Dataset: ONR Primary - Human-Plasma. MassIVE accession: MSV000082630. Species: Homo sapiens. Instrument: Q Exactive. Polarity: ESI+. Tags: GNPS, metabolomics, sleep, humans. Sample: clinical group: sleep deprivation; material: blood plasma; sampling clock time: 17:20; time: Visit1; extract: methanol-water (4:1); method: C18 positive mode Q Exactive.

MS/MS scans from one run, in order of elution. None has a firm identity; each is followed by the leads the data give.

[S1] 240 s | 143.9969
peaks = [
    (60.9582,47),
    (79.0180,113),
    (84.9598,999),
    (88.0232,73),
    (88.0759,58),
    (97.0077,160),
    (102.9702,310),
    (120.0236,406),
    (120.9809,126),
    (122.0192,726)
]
Small ions: 79.0180 C5H3O+. No confident formula. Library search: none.

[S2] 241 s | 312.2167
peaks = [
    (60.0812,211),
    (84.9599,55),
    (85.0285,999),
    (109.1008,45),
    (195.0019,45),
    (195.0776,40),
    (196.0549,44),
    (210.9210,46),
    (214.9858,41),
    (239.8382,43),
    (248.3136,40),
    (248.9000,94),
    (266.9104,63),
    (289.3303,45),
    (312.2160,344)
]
Ion formula probably C17H30NO4+.
Fragment ions: 60.0812 = C3H10N+; 85.0285 = C4H5O2+; 109.1008 = C8H13+; 312.2160 = C17H30NO4+ precursor

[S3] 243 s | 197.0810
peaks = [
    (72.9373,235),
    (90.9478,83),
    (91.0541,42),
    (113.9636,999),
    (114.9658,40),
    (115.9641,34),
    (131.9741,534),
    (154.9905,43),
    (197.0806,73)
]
Ion formula probably C10H13O4+. This scan alone may not settle the call. Much of the strong signal is not assigned to this ion.

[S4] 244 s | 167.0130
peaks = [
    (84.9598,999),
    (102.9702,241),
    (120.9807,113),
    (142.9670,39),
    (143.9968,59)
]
Reads as inorganic or metal-containing ion.

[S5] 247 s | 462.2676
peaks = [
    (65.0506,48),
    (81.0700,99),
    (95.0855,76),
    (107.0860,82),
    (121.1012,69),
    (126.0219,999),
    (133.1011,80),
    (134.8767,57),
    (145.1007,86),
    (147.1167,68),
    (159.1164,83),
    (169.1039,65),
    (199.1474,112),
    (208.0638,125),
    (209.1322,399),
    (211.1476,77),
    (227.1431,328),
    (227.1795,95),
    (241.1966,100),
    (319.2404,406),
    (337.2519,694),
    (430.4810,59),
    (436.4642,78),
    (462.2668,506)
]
Ion formula probably C26H40NO4S+.
Fragment ions: 81.0700 = C6H9+; 95.0855 = C7H11+; 107.0860 = C8H11+; 121.1012 = C9H13+; 126.0219 = C2H8NO3S+; 133.1011 = C10H13+; 145.1007 = C11H13+; 147.1167 = C11H15+; 159.1164 = C12H15+; 169.1039 = C10H17S+; 199.1474 = C15H19+; 208.0638 = C7H14NO4S+; 209.1322 = C16H17+; 211.1476 = C16H19+; 227.1431 = C16H19O+; 227.1795 = C17H23+; 337.2519 = C24H33O+; 462.2668 = C26H40NO4S+ precursor

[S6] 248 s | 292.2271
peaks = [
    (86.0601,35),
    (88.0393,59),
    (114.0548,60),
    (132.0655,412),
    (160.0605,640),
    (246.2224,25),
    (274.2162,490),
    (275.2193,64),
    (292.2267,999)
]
Ion formula probably C18H30NO2+.

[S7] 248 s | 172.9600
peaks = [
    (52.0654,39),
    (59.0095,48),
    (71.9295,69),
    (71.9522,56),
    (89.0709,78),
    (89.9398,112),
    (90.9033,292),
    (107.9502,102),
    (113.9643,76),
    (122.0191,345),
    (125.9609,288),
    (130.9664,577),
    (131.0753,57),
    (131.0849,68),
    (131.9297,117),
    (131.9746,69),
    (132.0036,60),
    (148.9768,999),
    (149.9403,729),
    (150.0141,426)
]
Reads as inorganic or metal-containing ion.

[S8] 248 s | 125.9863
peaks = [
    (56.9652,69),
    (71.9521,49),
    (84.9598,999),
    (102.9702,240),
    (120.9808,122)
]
Reads as calcium adduct ion (CaC3H4NO2+).

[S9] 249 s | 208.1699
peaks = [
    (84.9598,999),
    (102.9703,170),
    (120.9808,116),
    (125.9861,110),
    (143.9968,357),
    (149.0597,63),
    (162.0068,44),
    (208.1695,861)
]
Ion formula probably C13H22NO+. This scan alone may not settle the call. Much of the strong signal is not assigned to this ion.

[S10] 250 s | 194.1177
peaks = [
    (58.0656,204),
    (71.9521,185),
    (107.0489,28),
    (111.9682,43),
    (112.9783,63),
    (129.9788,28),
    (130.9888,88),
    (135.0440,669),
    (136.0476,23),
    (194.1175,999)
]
Ion C11H16NO2+, likely [M]+ of C11H16NO2; structure open.
Possible structures for C11H16NO2 [M]+ (probability): 48% (4-carboxyphenyl)methyl-trimethylazanium, C[N+](C)(C)Cc1ccc(C(=O)O)cc1; 3% (3-carboxyphenyl)methyl-trimethylazanium, C[N+](C)(C)Cc1cccc(C(=O)O)c1; 49% not listed
Fragment ions: 58.0656 = C3H8N+; 107.0489 = C7H7O+; 135.0440 = C8H7O2+; 194.1175 = C11H16NO2+ precursor

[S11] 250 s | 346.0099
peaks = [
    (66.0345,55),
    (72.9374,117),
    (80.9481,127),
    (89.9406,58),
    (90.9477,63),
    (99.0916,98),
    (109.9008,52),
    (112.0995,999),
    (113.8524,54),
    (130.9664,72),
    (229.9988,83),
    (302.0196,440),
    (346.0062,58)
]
Neutral losses: CO2 to 302.0196. Small ions: 99.0916 C5H11N2+. No confident formula. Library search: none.

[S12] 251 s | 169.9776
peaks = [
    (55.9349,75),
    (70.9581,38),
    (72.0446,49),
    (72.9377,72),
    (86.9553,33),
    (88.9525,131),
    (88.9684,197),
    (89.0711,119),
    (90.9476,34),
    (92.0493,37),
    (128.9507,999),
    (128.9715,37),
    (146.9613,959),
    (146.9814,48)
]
Reads as inorganic or metal-containing ion.

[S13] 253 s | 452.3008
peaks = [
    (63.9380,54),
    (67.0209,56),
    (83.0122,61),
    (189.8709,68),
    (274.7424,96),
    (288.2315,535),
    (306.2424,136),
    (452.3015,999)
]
Ion formula probably C25H42NO6+.
Fragment ions: 83.0122 = C4H3O2+; 288.2315 = C19H30NO+; 306.2424 = C19H32NO2+; 452.3015 = C25H42NO6+ precursor

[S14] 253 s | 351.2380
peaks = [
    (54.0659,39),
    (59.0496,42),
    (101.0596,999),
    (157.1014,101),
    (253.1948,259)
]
Small ions: 101.0596 C5H9O2+. Tentative formulas, best first: C17H35O7+, score 0.46. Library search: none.

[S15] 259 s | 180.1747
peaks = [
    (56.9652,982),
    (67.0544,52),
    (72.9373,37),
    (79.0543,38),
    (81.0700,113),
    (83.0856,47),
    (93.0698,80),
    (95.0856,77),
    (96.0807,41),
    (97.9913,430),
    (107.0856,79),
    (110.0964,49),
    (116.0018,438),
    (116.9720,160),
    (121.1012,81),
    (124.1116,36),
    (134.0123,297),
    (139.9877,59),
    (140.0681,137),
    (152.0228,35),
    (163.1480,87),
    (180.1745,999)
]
Ion formula C12H22N+; adduct and structure open. Possibly formed in the source. Much of the strong signal is not assigned to this ion.

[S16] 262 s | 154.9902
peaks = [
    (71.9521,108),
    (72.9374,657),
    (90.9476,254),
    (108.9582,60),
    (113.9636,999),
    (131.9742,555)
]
Reads as inorganic or metal-containing ion.

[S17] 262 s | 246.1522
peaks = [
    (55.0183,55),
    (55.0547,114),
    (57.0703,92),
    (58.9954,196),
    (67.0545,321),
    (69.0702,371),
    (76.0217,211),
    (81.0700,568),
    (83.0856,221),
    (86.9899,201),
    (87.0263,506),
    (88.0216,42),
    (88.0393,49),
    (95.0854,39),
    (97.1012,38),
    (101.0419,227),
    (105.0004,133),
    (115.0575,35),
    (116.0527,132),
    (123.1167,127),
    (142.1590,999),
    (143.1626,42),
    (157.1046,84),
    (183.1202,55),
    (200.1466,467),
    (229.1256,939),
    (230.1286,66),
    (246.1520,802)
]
Likely 2-octyl-1,3-thiazolidine-4-carboxylic acid, CCCCCCCCC1NC(C(=O)O)CS1 (C12H23NO2S, [M+H]+). Class: Carboxylic acids and derivatives.
Possible structures for C12H23NO2S [M+H]+ (probability): 70% 2-octyl-1,3-thiazolidine-4-carboxylic acid, CCCCCCCCC1NC(C(=O)O)CS1; 30% not listed
Fragment ions: 55.0183 = C3H3O+; 55.0547 = C4H7+; 57.0703 = C4H9+ from *CCCC; 58.9954 = C2H3S+; 67.0545 = C5H7+; 69.0702 = C5H9+; 76.0217 = C2H6NS+; 81.0700 = C6H9+; 83.0856 = C6H11+; 86.9899 = C3H3OS+; 87.0263 = C4H7S+; 88.0216 = C3H6NS+; 88.0393 = C3H6NO2+; 101.0419 = C5H9S+; 105.0004 = C3H5O2S+; 116.0527 = C5H10NS+; 123.1167 = C9H15+; 142.1590 = C9H20N+; 157.1046 = C9H17S+; 183.1202 = C11H19S+; 200.1466 = C11H22NS+; 229.1256 = C12H21O2S+; 246.1520 = C12H24NO2S+ precursor

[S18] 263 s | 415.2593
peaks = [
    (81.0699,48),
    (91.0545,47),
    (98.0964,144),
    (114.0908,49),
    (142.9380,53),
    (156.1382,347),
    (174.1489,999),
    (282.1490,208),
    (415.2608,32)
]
Ion formula probably C24H35N2O4+. This scan alone may not settle the call.
Fragment ions: 81.0699 = C6H9+; 91.0545 = C7H7+; 98.0964 = C6H12N+; 114.0908 = C6H12NO+; 156.1382 = C9H18NO+; 174.1489 = C9H20NO2+; 282.1490 = C18H20NO2+; 415.2608 = C24H35N2O4+ precursor

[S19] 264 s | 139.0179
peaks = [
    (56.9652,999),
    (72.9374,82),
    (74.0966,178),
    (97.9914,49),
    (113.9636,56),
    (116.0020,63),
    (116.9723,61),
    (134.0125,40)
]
Reads as inorganic or metal-containing ion.
